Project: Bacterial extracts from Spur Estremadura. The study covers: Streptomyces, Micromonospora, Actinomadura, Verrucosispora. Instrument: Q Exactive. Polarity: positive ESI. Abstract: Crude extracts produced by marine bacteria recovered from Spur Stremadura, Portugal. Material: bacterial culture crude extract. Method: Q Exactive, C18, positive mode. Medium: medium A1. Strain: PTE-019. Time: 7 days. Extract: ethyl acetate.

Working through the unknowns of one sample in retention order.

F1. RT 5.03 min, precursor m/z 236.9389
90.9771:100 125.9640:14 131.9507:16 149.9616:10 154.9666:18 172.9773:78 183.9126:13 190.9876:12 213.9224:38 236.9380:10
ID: Likely inorganic or metal-containing ion. (p = 0.80)

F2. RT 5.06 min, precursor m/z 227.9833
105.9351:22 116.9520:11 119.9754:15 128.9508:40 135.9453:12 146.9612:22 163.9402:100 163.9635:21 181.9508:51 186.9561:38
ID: Likely inorganic or metal-containing ion. (p = 0.80)

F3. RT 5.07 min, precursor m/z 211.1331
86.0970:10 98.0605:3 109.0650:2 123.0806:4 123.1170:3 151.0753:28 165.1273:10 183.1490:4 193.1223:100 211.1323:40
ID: Precursor loses H2O to 193.1223. Small ions: 86.0970 C5H12N+. No confident formula. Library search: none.

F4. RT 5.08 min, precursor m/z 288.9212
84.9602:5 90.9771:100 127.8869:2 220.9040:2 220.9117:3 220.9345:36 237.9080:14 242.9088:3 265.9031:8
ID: Likely inorganic or metal-containing ion. (p = 0.80)

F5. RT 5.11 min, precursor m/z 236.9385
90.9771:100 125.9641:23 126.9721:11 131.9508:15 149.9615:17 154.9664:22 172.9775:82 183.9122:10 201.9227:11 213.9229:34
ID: Likely inorganic or metal-containing ion. (p = 0.80)

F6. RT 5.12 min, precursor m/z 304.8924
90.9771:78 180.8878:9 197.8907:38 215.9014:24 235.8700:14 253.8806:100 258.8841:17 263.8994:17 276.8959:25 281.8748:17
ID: Likely inorganic or metal-containing ion. (p = 0.80)

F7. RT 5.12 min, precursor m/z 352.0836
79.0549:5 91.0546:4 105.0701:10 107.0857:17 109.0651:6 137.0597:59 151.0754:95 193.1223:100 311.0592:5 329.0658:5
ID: Ion formula probably C19H14NO6+. Another ion of the same compound would help confirm this.

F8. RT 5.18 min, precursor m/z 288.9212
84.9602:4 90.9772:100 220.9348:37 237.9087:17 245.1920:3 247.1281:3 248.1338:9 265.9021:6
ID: Likely inorganic or metal-containing ion. (p = 0.80)

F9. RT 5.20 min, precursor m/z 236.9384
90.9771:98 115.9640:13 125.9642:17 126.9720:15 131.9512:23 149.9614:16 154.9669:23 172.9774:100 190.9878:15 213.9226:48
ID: Likely inorganic or metal-containing ion. (p = 0.80)

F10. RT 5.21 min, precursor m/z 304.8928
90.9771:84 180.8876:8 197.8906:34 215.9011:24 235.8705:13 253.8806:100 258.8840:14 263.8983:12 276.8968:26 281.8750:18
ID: Likely inorganic or metal-containing ion. (p = 0.80)

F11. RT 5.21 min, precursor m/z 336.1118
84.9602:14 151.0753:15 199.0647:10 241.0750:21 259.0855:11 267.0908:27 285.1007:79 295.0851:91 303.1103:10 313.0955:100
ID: Likely metal adduct ion. (p = 0.50)

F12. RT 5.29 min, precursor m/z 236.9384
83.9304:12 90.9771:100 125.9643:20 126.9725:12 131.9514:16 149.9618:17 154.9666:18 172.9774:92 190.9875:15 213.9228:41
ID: Likely inorganic or metal-containing ion. (p = 0.80)

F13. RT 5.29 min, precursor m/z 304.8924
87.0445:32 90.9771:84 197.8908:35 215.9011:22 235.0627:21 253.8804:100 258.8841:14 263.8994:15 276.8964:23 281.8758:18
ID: Likely inorganic or metal-containing ion. (p = 0.80)

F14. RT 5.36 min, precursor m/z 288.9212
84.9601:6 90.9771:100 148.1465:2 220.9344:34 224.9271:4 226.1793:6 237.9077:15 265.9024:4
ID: Likely inorganic or metal-containing ion. (p = 0.80)

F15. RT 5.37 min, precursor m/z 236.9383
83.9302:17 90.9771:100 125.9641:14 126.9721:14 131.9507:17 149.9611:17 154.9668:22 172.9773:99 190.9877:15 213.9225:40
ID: Likely inorganic or metal-containing ion. (p = 0.80)

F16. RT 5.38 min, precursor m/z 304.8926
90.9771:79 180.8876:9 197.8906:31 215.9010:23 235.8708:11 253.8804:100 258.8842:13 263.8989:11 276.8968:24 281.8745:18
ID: Likely inorganic or metal-containing ion. (p = 0.80)

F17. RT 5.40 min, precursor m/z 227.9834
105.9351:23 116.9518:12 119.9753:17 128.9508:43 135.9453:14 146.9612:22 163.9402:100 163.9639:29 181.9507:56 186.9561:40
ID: Likely inorganic or metal-containing ion. (p = 0.80)

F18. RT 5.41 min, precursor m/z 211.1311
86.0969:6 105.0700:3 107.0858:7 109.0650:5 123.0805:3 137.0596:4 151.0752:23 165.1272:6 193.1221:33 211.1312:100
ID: Small ions: 107.0858 C8H11+, 105.0700 C8H9+, 86.0969 C5H12N+. Often a marker: 86.0969 (leucine or isoleucine immonium); isomers are possible. No confident formula. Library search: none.

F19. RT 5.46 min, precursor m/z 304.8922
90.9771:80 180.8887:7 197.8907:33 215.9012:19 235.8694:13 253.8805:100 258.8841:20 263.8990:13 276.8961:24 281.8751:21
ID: Likely inorganic or metal-containing ion. (p = 0.80)

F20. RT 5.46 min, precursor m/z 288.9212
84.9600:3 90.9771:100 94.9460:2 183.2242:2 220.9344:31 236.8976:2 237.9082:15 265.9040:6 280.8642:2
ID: Likely inorganic or metal-containing ion. (p = 0.80)

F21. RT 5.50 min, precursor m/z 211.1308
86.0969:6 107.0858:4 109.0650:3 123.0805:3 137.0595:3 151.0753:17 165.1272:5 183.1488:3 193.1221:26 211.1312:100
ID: Small ions: 86.0969 C5H12N+. Often a marker: 86.0969 (leucine or isoleucine immonium); isomers are possible. No confident formula. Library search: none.

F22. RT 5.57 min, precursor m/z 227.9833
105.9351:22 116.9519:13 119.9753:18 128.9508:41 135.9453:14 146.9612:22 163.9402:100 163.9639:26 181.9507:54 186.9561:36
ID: Likely inorganic or metal-containing ion. (p = 0.80)

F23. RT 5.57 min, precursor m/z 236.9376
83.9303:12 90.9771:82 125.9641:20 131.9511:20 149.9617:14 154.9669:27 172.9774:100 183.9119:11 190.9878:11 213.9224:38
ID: Likely inorganic or metal-containing ion. (p = 0.80)

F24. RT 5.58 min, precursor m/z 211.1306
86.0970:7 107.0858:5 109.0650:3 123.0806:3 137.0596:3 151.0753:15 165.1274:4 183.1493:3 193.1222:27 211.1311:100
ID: Small ions: 86.0970 C5H12N+. Often a marker: 86.0970 (leucine or isoleucine immonium); isomers are possible. No confident formula. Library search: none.

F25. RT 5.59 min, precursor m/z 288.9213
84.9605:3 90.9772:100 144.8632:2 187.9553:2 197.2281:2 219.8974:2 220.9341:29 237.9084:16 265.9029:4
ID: Likely inorganic or metal-containing ion. (p = 0.80)

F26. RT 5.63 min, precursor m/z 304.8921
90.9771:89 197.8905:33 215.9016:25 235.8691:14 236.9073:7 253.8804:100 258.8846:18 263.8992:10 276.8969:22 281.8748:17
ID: Likely inorganic or metal-containing ion. (p = 0.80)

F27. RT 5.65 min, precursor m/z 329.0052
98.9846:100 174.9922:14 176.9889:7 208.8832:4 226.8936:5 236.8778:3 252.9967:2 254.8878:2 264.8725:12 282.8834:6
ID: Likely inorganic or metal-containing ion. (p = 0.80)

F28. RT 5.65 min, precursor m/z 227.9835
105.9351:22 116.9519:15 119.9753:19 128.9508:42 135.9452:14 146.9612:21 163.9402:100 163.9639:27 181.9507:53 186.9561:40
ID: Likely inorganic or metal-containing ion. (p = 0.80)

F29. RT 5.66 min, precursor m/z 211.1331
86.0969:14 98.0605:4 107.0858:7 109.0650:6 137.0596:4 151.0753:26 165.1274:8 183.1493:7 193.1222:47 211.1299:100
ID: Precursor loses H2O to 193.1222, CH2O2 to 165.1274. Small ions: 107.0858 C8H11+, 86.0969 C5H12N+. Often a marker: 86.0969 (leucine or isoleucine immonium); isomers are possible. No confident formula. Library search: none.

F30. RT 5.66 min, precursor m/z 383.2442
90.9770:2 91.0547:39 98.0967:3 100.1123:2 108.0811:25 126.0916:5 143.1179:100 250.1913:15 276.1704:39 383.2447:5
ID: [M+H]+ of C22H30N4O2, probably 1-benzyl-3-[6-(benzylcarbamoylamino)hexyl]urea, O=C(NCCCCCCNC(=O)NCc1ccccc1)NCc1ccccc1. Likely class: Benzene and substituted derivatives. (p = 0.74).
Candidates for C22H30N4O2 [M+H]+, with the chance of each: 1-benzyl-3-[6-(benzylcarbamoylamino)hexyl]urea, O=C(NCCCCCCNC(=O)NCc1ccccc1)NCc1ccccc1 74%; not listed 26%
Peak assignments: m/z 91.0547 C7H7+ benzyl/tropylium; m/z 108.0811 C7H10N+ (piece *NCc1ccccc1); m/z 126.0916 C7H12NO+; m/z 143.1179 C7H15N2O+; m/z 250.1913 C14H24N3O+ (piece *NCCCCCCNC(=O)NCc1ccccc1); m/z 276.1704 C15H22N3O2+ (piece *C(=O)NCCCCCCNC(=O)NCc1ccccc1); m/z 383.2447 C22H31N4O2+ precursor

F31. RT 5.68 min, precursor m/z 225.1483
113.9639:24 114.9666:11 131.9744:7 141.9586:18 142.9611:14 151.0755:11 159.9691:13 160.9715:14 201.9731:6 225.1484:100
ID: No confident formula. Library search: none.

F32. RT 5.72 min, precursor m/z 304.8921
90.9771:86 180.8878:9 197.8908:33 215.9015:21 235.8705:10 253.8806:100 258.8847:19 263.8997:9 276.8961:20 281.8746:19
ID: Likely inorganic or metal-containing ion. (p = 0.80)

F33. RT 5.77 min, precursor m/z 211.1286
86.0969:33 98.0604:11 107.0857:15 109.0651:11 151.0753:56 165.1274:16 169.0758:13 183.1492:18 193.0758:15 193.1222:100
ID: Small ions: 86.0969 C5H12N+. Often a marker: 86.0969 (leucine or isoleucine immonium); isomers are possible. No confident formula. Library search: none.

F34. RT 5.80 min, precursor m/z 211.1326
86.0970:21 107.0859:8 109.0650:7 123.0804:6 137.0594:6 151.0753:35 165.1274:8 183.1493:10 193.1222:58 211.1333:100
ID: Precursor loses H2O to 193.1222, CH2O2 to 165.1274. Small ions: 107.0859 C8H11+, 86.0970 C5H12N+. Often a marker: 86.0970 (leucine or isoleucine immonium); isomers are possible. No confident formula. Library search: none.
